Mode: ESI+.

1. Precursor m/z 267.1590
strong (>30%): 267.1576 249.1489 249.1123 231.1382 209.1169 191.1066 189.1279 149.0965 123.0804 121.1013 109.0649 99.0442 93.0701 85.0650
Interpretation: Precursor loses H2O to 249.1489, 2 H2O to 231.1382, C6H10O4 to 121.1013. By mass alone: 149.0965 C10H13O+, 121.1013 C9H13+, 109.0649 C7H9O+, 99.0442 C5H7O2+, 93.0701 C7H9+, 85.0650 C5H9O+. Formula: undetermined. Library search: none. Retention 159 s.

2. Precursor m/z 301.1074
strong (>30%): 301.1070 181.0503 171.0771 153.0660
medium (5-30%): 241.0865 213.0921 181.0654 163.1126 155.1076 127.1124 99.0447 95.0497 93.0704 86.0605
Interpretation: Composition C17H17O5+; not identified further. This scan alone may not settle the call. Retention 164 s.
Assigned peaks: 93.0704: C7H9+; 95.0497: C6H7O+; 99.0447: C5H7O2+; 181.0503: C9H9O4+; 181.0654: C13H9O+; 213.0921: C14H13O2+ (C3H4O3 lost); 241.0865: C15H13O3+ (C2H4O2 lost); 301.1070: C17H17O5+ (precursor)

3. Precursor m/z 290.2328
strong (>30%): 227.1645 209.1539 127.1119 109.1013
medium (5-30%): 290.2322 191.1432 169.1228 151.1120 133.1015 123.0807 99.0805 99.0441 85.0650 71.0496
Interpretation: Ion formula probably C15H32NO4+. Retention 164 s.
Assigned peaks: 71.0496: C4H7O+; 85.0650: C5H9O+; 99.0441: C5H7O2+; 99.0805: C6H11O+; 109.1013: C8H13+; 127.1119: C8H15O+; 133.1015: C10H13+; 151.1120: C10H15O+; 191.1432: C13H19O+ (C2H13NO3 lost); 209.1539: C13H21O2+ (C2H11NO2 lost); 227.1645: C13H23O3+ (C2H9NO lost); 290.2322: C15H32NO4+ (precursor)

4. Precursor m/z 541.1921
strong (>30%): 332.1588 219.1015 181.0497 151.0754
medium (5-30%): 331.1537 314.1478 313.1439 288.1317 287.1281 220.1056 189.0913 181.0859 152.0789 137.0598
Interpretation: Ion C25H33O13+, likely [M+H]+ of C25H32O13; structure open. Retention 165 s.
Assigned peaks: 137.0598: C8H9O2+; 151.0754: C9H11O2+; 181.0497: C9H9O4+; 181.0859: C10H13O3+; 189.0913: C12H13O2+; 219.1015: C13H15O3+; 287.1281: C17H19O4+; 313.1439: C19H21O4+; 331.1537: C19H23O5+

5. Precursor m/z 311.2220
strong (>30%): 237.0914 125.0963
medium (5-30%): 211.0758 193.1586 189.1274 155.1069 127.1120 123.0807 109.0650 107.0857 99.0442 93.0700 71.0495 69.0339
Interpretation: Tentatively the lipid FA 18:3;O2 (C18H30O4, [M+H]+). Retention 165 s.
Assigned peaks: 69.0339: C4H5O+; 71.0495: C4H7O+; 93.0700: C7H9+; 99.0442: C5H7O2+; 107.0857: C8H11+; 109.0650: C7H9O+; 125.0963: C8H13O+; 127.1120: C8H15O+; 155.1069: C9H15O2+; 193.1586: C13H21O+

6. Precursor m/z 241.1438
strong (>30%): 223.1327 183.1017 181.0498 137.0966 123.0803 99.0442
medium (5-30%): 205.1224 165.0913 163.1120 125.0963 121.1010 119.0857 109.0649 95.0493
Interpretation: Ion C13H21O4+, likely [M+H]+ of C13H20O4; structure open. Retention 166 s.
Assigned peaks: 95.0493: C6H7O+; 99.0442: C5H7O2+; 109.0649: C7H9O+; 119.0857: C9H11+; 121.1010: C9H13+; 125.0963: C8H13O+; 137.0966: C9H13O+; 163.1120: C11H15O+ (C2H6O3 lost); 165.0913: C10H13O2+ (C3H8O2 lost); 183.1017: C10H15O3+ (C3H6O lost); 205.1224: C13H17O2+ (2 H2O lost); 223.1327: C13H19O3+ (H2O lost)

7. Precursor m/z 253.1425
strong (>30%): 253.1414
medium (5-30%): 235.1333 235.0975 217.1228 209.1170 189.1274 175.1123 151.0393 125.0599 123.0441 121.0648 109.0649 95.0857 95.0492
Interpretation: Precursor loses CH2O2 + H2O to 189.1274. By mass alone: 125.0599 C7H9O2+, 123.0441 C7H7O2+, 121.0648 C8H9O+, 109.0649 C7H9O+, 95.0857 C7H11+, 95.0492 C6H7O+. Formula: undetermined. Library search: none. Retention 167 s.

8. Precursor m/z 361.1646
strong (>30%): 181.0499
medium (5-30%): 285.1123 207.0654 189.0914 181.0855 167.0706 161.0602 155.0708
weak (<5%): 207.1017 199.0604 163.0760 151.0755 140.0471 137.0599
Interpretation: Ion C20H25O6+, likely [M+H]+ of C20H24O6; structure open. Retention 167 s.
Assigned peaks: 151.0755: C9H11O2+; 155.0708: C8H11O3+; 161.0602: C10H9O2+; 163.0760: C10H11O2+; 167.0706: C9H11O3+; 181.0499: C9H9O4+; 181.0855: C10H13O3+; 189.0914: C12H13O2+; 199.0604: C9H11O5+; 207.0654: C11H11O4+; 285.1123: C17H17O4+ (C3H8O2 lost)

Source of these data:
Species: Homo sapiens
Instrument: Q Exactive
Sample metadata: material: skin swab
Study: Pharm vs Control Skin study
Tags: Skin, Metabolomics, Drugs
